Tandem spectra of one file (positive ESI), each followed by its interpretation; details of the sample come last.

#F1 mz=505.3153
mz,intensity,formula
67.0551,38,C5H7+
81.0707,56,C6H9+
93.0705,42,C7H9+
95.0860,38,C7H11+
99.0444,100,C5H7O2+
107.0859,35,C8H11+
133.1013,36,C10H13+
389.2695,36,C24H37O4+
487.3068,41,C29H43O6+ (loss of H2O)
505.3141,88,C29H45O7+ precursor
What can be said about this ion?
Ion formula probably C29H45O7+. (p = 0.77). CE 27.5.

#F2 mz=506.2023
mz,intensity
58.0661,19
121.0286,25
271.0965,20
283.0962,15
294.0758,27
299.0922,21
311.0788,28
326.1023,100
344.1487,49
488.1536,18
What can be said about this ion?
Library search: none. No formula scored well. Losses from the precursor: C6H10O5 to 344.1487. CE 27.5.

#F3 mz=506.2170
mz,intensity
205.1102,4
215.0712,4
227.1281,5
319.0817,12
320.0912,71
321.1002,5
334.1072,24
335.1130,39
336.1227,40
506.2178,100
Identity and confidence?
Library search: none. Formula candidates: C29H32NO7+, score 0.84; C21H36N3O9S+, score 0.14. The first would be C29H31NO7 as [M+H]+. If C29H32NO7+: main product ions: 336.1227 C20H18NO4+, 335.1130 C17H19O7+, 334.1072 C20H16NO4+, 320.0912 C19H14NO4+, 319.0817 C16H15O7+, 227.1281 C12H19O4+, 215.0712 C13H11O3+. CE 27.5.

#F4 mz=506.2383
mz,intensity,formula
58.0661,63,C3H8N+
137.0598,23,C8H9O2+
143.0492,9,C10H7O+
151.0755,10,C9H11O2+
175.0753,23,C11H11O2+
299.1282,10,C18H19O4+
326.1027,9,
344.1492,4,C19H22NO5+
344.1875,24,
506.2402,100,C26H36NO9+ precursor
What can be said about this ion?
C26H36NO9+; most likely C26H36NO9 as [M]+. No structure assigned. (p = 0.84). CE 27.5.

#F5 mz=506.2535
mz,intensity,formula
292.0965,11,C18H14NO3+
306.0765,4,
320.0909,12,C19H14NO4+
321.0995,31,C19H15NO4+•
336.1228,100,C20H18NO4+
506.2537,62,C30H36NO6+ precursor
Which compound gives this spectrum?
C30H36NO6+; most likely C30H36NO6 as [M]+. No structure assigned. (p = 0.86). CE 27.5.

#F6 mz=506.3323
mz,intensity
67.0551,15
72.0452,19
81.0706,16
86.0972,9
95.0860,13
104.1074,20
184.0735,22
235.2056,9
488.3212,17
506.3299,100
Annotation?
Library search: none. No formula scored well. Losses from the precursor: H2O to 488.3212. Fragments with one fitting formula: 104.1074 C5H14NO+, 95.0860 C7H11+, 81.0706 C6H9+. CE 27.5.

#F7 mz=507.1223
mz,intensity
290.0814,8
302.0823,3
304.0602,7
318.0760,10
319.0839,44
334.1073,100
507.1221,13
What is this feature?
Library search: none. Formula candidates: C26H23N2O7S+, score 0.29. CE 27.5.

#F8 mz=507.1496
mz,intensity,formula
69.0344,17,C4H5O+
85.0291,20,C4H5O2+
109.0288,44,C6H5O2+
127.0390,27,C6H7O3+
167.0341,39,C8H7O4+
205.0708,17,C8H13O6+
209.0444,37,C10H9O5+
257.0806,73,C15H13O4+
285.0756,100,C16H13O5+
303.0862,39,C16H15O6+
Identity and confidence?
Tentatively COc1cc(O)c2c(=O)cc(C3(O)C=CC(OC4OC(CO)C(O)C(O)C4OC(C)=O)C=C3)oc2c1 or a related isomer (C24H26O12, [M+H]+). (p = 0.51). CE 27.5.
Structure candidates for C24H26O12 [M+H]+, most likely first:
  COc1cc(O)c2c(=O)cc(C3(O)C=CC(OC4OC(CO)C(O)C(O)C4OC(C)=O)C=C3)oc2c1 (0.26)
  COc1cc(O)c2c(=O)cc(C3(O)C=CC(OC4OC(COC(C)=O)C(O)C(O)C4O)C=C3)oc2c1 (0.03)
  none of these (0.71)

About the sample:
Study organism: Coptis chinensis
Instrument: Q Exactive
Study: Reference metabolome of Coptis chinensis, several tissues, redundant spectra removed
